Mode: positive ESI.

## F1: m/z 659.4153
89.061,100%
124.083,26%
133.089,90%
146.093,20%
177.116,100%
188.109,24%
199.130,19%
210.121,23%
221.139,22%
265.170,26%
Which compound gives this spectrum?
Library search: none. No confident formula. By mass alone: 89.061 C4H9O2+. Commonly read as 89.061 (polyethylene glycol unit), though other structures fit. tR 247 s.

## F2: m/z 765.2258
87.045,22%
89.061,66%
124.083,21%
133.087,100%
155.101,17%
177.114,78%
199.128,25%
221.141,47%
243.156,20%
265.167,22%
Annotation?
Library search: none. No confident formula. By mass alone: 89.061 C4H9O2+, 87.045 C4H7O2+. Commonly read as 89.061 (polyethylene glycol unit), though other structures fit. tR 253 s.

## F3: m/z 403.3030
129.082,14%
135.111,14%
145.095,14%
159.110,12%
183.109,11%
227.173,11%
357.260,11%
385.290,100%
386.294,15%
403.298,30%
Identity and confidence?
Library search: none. No confident formula. Mass differences fit H2O to 385.290, C2H6O to 357.260. tR 267 s.

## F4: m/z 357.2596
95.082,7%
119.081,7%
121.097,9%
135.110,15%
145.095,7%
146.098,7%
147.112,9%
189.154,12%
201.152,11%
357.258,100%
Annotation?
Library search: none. No confident formula. By mass alone: 147.112 C6H15N2O2+, 146.098 C10H12N+, 121.097 C4H13N2O2+, 119.081 C4H11N2O2+. tR 262 s.

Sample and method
Organism: Homo sapiens
Instrument: impact
Preparation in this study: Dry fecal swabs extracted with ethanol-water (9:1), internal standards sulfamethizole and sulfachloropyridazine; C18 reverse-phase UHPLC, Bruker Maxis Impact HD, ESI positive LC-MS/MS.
Extract: ethanol-water (9:1)
Clinical group: healthy
Method: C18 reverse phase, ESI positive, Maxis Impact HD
Time: day 2
Material: feces
Dataset: Malawi Legume Study
Tags: Stool, metabolomics
Accession: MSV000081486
